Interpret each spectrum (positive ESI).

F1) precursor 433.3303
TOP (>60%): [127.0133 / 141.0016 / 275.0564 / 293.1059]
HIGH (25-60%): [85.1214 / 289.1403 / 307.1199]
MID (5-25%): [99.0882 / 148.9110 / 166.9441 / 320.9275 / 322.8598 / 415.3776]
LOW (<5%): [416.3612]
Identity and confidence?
Tentative composition C27H45O4+. Another ion of the same compound would help confirm this. Some main peaks are unassigned, so the spectrum may be mixed. Retention time: 40.7 min.

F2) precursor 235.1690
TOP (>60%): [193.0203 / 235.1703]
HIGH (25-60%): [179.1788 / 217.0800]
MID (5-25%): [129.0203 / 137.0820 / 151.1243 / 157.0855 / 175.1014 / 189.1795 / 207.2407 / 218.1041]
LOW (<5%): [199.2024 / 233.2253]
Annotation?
Tentative composition C15H23O2+. A better scan would help confirm this. Some main peaks are unassigned, so the spectrum may be mixed. Retention time: 41.1 min.

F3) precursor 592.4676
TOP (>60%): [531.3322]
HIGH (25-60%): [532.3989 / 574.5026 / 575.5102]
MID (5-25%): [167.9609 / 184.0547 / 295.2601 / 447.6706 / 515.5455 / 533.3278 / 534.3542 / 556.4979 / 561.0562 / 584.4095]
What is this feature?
Ion formula C32H67NO6P+; adduct and structure open. A better scan would help confirm this. Some main peaks are unassigned, so the spectrum may be mixed. Retention time: 41.4 min.

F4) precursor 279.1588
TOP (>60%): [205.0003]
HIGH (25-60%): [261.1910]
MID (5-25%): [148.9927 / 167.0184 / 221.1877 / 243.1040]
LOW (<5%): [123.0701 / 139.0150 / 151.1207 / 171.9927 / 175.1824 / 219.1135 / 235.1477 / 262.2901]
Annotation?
Ion formula C16H23O4+; adduct and structure open. A better scan would help confirm this. Some main peaks are unassigned, so the spectrum may be mixed. Retention time: 41.2 min.

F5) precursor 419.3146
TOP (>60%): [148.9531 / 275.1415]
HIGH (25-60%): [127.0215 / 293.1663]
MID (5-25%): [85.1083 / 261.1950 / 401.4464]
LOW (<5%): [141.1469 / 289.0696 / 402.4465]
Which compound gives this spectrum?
Ion formula C26H43O4+; adduct and structure open. A better scan would help confirm this. Some main peaks are unassigned, so the spectrum may be mixed. Retention time: 41.5 min.

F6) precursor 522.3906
TOP (>60%): [350.3777 [C24H48N+]]
HIGH (25-60%): [368.3884 [C24H50NO+]]
MID (5-25%): [448.3551 [C24H51NO4P+ (C3H6O2 lost)] / 504.3804 [C27H55NO5P+ (H2O lost)] / 522.3904 [C27H57NO6P+ (precursor)]]
LOW (<5%): [155.0100 [C3H8O5P+] / 184.0735]
Which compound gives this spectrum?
Tentatively the lipid LPE O-22:1 (C27H56NO6P, [M+H]+). Estimated probability 0.91. Retention time: 41.8 min.

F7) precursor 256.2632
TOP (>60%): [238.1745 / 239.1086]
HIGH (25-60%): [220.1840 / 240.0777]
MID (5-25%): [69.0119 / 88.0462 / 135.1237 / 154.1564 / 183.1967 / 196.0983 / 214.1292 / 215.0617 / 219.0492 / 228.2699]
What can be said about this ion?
Tentative composition C16H34NO+. A better scan would help confirm this. Retention time: 42.0 min.

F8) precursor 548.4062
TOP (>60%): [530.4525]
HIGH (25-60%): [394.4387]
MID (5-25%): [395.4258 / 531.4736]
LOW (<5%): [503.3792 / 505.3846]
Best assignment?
Tentative composition C29H59NO6P+. A better scan would help confirm this. Some main peaks are unassigned, so the spectrum may be mixed. Retention time: 41.5 min.

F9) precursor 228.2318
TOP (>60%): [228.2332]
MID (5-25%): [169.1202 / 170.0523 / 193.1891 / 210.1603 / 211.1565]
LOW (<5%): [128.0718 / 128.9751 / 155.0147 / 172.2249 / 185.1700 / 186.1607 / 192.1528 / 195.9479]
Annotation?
Tentative composition C14H30NO+. A better scan would help confirm this. Retention time: 40.9 min.

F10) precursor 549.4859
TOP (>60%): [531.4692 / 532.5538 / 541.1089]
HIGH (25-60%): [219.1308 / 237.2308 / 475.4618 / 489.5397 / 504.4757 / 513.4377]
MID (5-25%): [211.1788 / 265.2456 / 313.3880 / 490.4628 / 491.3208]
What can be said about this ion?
Ion formula C35H65O4+; adduct and structure open. A better scan would help confirm this. Retention time: 41.0 min.

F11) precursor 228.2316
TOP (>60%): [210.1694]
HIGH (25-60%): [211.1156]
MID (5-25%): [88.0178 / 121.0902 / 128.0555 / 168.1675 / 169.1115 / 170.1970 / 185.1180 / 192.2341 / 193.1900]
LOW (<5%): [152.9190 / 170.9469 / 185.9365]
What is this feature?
Tentative composition C14H30NO+. A better scan would help confirm this. Retention time: 41.9 min.

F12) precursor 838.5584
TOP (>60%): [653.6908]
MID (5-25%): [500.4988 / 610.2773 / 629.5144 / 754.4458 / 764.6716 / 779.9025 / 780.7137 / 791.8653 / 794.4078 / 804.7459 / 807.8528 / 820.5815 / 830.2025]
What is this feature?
Tentative composition C46H81NO10P+. Some main peaks are unassigned, so the spectrum may be mixed. Retention time: 41.6 min.

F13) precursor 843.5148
TOP (>60%): [339.2892 [C21H39O3+]]
HIGH (25-60%): [120.9660 / 385.2743 [C25H37O3+] / 407.2545]
MID (5-25%): [91.0540 [C7H7+] / 93.0691 [C7H9+] / 95.0852 [C7H11+] / 159.1161 [C12H15+] / 184.0732 [C9H12O4+•] / 195.0026 [C3H9NaO6P+] / 459.2458 / 505.2336 / 676.6197 / 843.5026]
What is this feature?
Tentative composition C46H77NaO10P+. Retention time: 41.8 min.

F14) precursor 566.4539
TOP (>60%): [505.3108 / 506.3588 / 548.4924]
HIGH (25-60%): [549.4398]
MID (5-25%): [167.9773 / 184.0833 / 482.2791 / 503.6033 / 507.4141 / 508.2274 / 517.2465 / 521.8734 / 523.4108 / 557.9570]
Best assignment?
Ion formula C30H65NO6P+; adduct and structure open. A better scan would help confirm this. Some main peaks are unassigned, so the spectrum may be mixed. Retention time: 41.6 min.

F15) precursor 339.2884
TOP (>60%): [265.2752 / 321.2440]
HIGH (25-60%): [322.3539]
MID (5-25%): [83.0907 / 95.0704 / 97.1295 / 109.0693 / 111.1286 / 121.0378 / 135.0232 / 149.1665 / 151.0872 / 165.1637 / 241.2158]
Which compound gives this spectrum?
Ion formula C21H39O3+; adduct and structure open. A better scan would help confirm this. Retention time: 41.7 min.

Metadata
Organism: Homo sapiens
Mass spectrometer: LTQ Orbitrap Velos
Treatment: mock infection
Material: Calu-3 2B4 cells
Method: lipidomics, positive mode
Time: 0 hours
Title: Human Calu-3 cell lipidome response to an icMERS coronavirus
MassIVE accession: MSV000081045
